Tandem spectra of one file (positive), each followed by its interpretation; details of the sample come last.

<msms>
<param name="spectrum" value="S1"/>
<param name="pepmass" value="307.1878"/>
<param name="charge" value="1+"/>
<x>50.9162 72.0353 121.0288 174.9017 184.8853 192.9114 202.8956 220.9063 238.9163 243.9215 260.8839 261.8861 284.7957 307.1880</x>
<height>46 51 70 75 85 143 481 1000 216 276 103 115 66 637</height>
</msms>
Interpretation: Ion formula probably C16H28NaO4+. A better scan would help confirm this. Some main peaks are unassigned, so the spectrum may be mixed. tR 622 s.

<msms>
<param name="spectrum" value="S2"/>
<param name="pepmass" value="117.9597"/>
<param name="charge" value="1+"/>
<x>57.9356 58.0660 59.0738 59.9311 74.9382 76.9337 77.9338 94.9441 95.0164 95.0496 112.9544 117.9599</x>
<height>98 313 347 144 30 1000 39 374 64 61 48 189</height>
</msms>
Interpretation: Reads as inorganic or metal-containing ion. tR 624 s.

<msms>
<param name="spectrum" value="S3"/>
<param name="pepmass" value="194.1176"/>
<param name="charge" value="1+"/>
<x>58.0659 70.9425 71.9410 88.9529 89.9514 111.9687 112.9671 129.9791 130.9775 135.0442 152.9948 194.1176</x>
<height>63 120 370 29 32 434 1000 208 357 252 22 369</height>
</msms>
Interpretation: Ion formula C11H16NO2+; adduct and structure open. A better scan would help confirm this. Some main peaks are unassigned, so the spectrum may be mixed. tR 625 s.

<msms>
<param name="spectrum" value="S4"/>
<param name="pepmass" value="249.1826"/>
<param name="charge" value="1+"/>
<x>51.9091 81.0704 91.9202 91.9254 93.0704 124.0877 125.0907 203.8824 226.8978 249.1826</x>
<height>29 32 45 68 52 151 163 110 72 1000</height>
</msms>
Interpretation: Ion formula C14H26NaO2+; adduct and structure open. Another ion of the same compound would help confirm this. tR 626 s.

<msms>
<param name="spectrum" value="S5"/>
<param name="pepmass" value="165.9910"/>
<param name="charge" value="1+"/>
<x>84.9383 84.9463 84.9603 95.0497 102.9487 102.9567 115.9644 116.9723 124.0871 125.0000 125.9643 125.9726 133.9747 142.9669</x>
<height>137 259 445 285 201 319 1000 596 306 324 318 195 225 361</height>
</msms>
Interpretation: Reads as inorganic or metal-containing ion. tR 627 s.

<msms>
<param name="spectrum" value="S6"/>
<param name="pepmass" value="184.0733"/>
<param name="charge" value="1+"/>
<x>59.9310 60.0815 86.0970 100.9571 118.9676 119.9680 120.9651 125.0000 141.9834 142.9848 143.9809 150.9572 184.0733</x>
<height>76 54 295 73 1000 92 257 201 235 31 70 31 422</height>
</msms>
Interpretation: Ion formula C5H15NO4P+; adduct and structure open. Some main peaks are unassigned, so the spectrum may be mixed. tR 627 s.

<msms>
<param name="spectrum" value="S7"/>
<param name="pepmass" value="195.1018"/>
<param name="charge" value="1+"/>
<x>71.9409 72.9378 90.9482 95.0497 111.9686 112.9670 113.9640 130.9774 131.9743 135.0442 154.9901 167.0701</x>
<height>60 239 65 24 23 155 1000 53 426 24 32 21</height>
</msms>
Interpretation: Ion formula probably C11H15O3+. Some main peaks are unassigned, so the spectrum may be mixed. tR 628 s.

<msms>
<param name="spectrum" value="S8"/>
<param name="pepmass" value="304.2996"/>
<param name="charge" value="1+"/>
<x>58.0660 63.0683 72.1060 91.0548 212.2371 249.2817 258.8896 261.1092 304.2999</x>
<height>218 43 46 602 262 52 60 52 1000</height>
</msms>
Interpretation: Tentatively Benzododecinium, CCCCCCCCCCCC[N+](C)(C)Cc1ccccc1 or a related isomer (C21H38N, [M]+). Likely class: Benzene and substituted derivatives. tR 628 s.
Annotated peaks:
- 58.0660 = C3H8N+
- 91.0548 = C7H7+
- 212.2371 = C14H30N+ loss of C7H8
- 304.2999 = C21H38N+ precursor
Candidates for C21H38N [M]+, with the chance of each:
- Benzododecinium, CCCCCCCCCCCC[N+](C)(C)Cc1ccccc1 (51%)
- other (49%)

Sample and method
Instrument: Q Exactive
This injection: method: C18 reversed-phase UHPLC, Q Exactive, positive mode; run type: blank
Dataset: Lab Serum Samples - No Phree Kit 020520
Keywords: mouse, serum
MassIVE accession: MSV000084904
